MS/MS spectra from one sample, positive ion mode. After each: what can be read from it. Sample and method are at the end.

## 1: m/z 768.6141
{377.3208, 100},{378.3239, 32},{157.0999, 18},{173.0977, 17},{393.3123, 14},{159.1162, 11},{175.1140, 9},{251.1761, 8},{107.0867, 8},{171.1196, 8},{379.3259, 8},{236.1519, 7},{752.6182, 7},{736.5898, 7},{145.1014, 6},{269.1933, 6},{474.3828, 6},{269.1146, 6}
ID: Tentative composition C48H82NO6+. This scan alone may not settle the call. Elutes at 10.1 min.
Peak formulas, by exact mass: m/z 107.0867 C8H11+; m/z 145.1014 C11H13+; m/z 159.1162 C12H15+; m/z 377.3208 C28H41+; m/z 736.5898 C47H78NO5+ loss of CH4O

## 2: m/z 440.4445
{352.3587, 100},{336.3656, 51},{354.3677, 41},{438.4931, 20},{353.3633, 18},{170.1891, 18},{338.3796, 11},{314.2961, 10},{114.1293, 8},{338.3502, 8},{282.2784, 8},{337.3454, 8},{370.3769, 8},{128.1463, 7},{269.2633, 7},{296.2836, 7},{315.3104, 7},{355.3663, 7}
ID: Tentative composition C28H58NO2+. Elutes at 10.1 min.

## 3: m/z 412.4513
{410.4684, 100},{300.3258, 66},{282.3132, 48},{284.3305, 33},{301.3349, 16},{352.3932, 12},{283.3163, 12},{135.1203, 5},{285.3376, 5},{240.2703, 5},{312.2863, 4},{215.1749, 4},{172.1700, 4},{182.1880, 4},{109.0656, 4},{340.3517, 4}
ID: Ion formula C27H58NO+; adduct and structure open. This scan alone may not settle the call. Elutes at 9.9 min.

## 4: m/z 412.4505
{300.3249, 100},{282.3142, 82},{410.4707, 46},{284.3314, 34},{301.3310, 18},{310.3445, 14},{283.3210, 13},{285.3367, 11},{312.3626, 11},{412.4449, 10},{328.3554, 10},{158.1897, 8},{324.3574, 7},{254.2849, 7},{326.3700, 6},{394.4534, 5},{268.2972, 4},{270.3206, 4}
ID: Ion formula C27H58NO+; adduct and structure open. This scan alone may not settle the call. Elutes at 10.0 min.

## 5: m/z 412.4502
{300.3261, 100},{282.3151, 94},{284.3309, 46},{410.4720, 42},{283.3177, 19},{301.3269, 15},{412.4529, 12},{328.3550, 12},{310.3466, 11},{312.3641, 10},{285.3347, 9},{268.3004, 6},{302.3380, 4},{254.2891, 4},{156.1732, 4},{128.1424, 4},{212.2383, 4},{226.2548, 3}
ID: Tentative composition C27H58NO+. Elutes at 10.0 min.
Peak formulas, by exact mass: m/z 268.3004 C18H38N+; m/z 282.3151 C19H40N+; m/z 284.3309 C19H42N+; m/z 300.3261 C19H42NO+; m/z 310.3466 C21H44N+; m/z 312.3641 C21H46N+; m/z 412.4529 precursor

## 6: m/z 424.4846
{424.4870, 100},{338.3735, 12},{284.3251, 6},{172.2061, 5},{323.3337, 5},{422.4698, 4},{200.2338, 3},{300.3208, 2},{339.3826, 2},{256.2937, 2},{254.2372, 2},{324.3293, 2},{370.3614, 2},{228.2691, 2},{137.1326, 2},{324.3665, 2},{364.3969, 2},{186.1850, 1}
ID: Tentative composition C29H62N+. This scan alone may not settle the call. Elutes at 10.1 min.

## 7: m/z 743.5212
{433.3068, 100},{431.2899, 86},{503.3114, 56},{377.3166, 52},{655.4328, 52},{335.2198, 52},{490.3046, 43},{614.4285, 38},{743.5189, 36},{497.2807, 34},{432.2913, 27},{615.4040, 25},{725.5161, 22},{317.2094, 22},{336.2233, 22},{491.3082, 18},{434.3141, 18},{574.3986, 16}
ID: Neutral losses: H2O to 725.5161. Formula: undetermined. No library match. Elutes at 9.9 min.

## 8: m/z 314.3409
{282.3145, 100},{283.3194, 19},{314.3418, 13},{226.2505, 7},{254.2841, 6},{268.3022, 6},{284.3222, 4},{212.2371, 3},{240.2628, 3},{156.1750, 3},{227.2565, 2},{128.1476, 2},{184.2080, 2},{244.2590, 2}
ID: Neutral losses: CH4O to 282.3145. Candidate ion formulas, none certain: C20H44NO+ (42% of fragment height). The first would be C20H43NO as [M+H]+. If C20H44NO+: fragments: 282.3145 C19H40N+, 254.2841 C17H36N+. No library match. Elutes at 9.8 min.

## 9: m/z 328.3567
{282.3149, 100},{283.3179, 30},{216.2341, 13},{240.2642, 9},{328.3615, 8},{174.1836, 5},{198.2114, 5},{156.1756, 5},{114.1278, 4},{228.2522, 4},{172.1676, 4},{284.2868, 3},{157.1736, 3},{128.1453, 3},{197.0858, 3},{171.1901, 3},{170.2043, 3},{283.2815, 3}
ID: C21H46NO+; most likely C21H45NO as [M+H]+. No structure assigned. This scan alone may not settle the call. Elutes at 10.0 min.
Peak formulas, by exact mass: m/z 114.1278 C7H16N+; m/z 156.1756 C10H22N+; m/z 282.3149 C19H40N+ loss of C2H6O; m/z 328.3615 precursor

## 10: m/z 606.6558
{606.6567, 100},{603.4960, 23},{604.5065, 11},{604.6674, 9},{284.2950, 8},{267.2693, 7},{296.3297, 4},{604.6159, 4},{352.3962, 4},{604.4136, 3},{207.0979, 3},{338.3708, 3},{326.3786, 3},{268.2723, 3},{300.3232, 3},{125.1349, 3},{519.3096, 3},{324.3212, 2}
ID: Likely siloxane background ion. This scan alone may not settle the call. Elutes at 10.1 min.

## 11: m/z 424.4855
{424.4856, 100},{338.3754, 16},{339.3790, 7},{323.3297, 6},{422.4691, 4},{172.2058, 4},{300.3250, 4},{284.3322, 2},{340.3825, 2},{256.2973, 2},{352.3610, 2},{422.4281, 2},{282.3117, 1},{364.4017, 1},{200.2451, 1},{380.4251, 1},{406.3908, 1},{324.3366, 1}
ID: Tentative composition C29H62N+. This scan alone may not settle the call. Elutes at 10.1 min.

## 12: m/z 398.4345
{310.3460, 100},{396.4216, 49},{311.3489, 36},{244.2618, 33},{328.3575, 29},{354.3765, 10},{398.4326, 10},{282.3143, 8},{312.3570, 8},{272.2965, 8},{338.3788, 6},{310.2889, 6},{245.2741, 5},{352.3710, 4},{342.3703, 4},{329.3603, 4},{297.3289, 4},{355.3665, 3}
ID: Tentative composition C26H56NO+. This scan alone may not settle the call. Elutes at 9.6 min.
Peak formulas, by exact mass: m/z 272.2965 C17H38NO+; m/z 310.3460 C21H44N+ loss of C5H12O; m/z 328.3575 C21H46NO+ loss of C5H10; m/z 338.3788 C23H48N+ loss of C3H8O; m/z 398.4326 precursor

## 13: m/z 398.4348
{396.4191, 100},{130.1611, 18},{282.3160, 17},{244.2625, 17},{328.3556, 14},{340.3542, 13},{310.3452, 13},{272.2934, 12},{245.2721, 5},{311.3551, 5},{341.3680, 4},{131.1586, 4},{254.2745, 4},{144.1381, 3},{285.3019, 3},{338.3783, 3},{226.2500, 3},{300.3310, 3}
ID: Tentative composition C26H56NO+. This scan alone may not settle the call. Elutes at 9.7 min.

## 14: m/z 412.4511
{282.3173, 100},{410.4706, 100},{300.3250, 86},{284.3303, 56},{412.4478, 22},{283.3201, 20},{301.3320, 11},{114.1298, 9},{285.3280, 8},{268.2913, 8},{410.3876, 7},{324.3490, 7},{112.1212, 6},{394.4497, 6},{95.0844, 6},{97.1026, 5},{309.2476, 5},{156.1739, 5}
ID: C27H58NO+; most likely C27H58NO as [M]+. No structure assigned. Class: Organonitrogen compounds. This scan alone may not settle the call. Elutes at 9.9 min.
Peak formulas, by exact mass: m/z 282.3173 C19H40N+; m/z 284.3303 C19H42N+; m/z 300.3250 C19H42NO+; m/z 412.4478 precursor

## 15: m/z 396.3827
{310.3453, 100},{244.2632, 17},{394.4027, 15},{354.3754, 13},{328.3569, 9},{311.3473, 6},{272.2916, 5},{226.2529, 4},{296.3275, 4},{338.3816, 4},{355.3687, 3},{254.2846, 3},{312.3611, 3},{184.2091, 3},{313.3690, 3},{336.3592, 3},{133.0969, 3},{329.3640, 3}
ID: Tentative composition C25H50NO2+. This scan alone may not settle the call. Elutes at 9.6 min.

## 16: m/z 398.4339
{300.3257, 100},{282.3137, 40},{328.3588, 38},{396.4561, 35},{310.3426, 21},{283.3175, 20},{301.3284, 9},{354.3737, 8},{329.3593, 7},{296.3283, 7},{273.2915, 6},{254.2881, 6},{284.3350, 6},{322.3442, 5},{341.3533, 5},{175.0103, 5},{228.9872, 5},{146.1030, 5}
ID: Tentative composition C26H56NO+. This scan alone may not settle the call. Elutes at 9.9 min.
Peak formulas, by exact mass: m/z 300.3257 C19H42NO+ loss of C7H14; m/z 328.3588 C21H46NO+ loss of C5H10; m/z 354.3737 C23H48NO+ loss of C3H8

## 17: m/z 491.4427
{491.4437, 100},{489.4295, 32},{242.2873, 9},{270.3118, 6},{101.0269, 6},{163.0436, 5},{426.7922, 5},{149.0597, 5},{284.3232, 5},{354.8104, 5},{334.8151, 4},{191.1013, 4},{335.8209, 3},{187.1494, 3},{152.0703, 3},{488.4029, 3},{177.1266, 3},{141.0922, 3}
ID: Low-mass fragments fit 141.0922 C8H13O2+. Candidate ion formulas, none certain: C32H59O3+ (29% of fragment height). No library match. Elutes at 9.6 min.

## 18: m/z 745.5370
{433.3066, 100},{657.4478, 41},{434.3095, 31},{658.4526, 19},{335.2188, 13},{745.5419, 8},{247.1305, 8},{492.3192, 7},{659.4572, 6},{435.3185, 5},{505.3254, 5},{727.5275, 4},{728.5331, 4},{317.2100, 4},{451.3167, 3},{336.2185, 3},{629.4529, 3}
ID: Candidate ion formulas, none certain: C43H73N2O8+ (96% of fragment height). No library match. Elutes at 10.1 min.

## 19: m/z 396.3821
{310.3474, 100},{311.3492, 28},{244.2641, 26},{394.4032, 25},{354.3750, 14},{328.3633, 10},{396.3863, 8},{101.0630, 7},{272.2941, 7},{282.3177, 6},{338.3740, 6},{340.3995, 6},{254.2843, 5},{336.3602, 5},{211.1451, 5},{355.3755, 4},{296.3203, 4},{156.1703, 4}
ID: Tentative composition C25H50NO2+. This scan alone may not settle the call. Elutes at 9.7 min.
Peak formulas, by exact mass: m/z 244.2641 C15H34NO+; m/z 254.2843 C17H36N+; m/z 272.2941 C17H38NO+; m/z 310.3474 C21H44N+ loss of C4H6O2; m/z 354.3750 C23H48NO+ loss of C2H2O; m/z 396.3863 precursor

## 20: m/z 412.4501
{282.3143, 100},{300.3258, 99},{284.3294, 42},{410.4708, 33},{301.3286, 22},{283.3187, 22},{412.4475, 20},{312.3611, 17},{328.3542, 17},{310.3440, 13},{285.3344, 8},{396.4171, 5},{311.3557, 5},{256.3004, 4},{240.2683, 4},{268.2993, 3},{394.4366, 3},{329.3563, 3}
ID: Ion formula C27H58NO+; adduct and structure open. This scan alone may not settle the call. Elutes at 10.0 min.

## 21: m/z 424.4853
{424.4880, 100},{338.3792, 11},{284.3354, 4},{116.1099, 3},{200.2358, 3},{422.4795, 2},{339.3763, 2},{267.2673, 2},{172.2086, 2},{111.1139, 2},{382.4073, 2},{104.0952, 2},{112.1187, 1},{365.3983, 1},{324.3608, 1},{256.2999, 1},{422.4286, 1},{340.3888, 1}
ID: Tentative composition C29H62N+. This scan alone may not settle the call. Elutes at 10.0 min.

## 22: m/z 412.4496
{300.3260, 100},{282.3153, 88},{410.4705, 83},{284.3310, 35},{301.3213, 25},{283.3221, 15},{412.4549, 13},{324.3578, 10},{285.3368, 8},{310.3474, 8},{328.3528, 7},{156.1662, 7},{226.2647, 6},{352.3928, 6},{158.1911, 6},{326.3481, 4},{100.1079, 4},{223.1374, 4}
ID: C27H58NO+; most likely C27H58NO as [M]+. No structure assigned. Class: Organonitrogen compounds. This scan alone may not settle the call. Elutes at 9.9 min.
Peak formulas, by exact mass: m/z 158.1911 C10H24N+; m/z 282.3153 C19H40N+; m/z 284.3310 C19H42N+; m/z 300.3260 C19H42NO+; m/z 310.3474 C21H44N+; m/z 352.3928 C24H50N+ loss of C3H8O; m/z 412.4549 precursor

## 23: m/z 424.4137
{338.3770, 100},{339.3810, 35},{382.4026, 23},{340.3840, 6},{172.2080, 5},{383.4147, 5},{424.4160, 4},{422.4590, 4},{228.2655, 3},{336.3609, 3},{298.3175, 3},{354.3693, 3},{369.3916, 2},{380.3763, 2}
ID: Tentative composition C27H54NO2+. This scan alone may not settle the call. Elutes at 10.3 min.
Peak formulas, by exact mass: m/z 338.3770 C23H48N+ loss of C4H6O2; m/z 424.4160 precursor

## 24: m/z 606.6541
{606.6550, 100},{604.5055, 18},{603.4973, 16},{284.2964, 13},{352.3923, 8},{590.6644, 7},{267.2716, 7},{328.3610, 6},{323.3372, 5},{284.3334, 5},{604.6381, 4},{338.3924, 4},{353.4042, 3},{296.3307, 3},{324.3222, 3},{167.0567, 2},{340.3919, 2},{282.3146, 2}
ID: Likely siloxane background ion. This scan alone may not settle the call. Elutes at 10.1 min.

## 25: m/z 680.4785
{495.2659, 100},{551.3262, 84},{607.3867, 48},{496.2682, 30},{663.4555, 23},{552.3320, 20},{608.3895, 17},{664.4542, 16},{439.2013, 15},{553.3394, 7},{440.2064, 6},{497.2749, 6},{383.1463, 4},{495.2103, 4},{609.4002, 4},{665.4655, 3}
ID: Tentative composition C42H67NO4P+. This scan alone may not settle the call. Elutes at 10.2 min.

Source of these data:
Source: Trachymyrmex septentrionalis fungus garden with fungus
Acquired on: maXis
Method: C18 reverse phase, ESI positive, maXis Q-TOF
Extract: dichloromethane-methanol 2:1
Strain: JKS1884
Material: fungus garden
Dataset: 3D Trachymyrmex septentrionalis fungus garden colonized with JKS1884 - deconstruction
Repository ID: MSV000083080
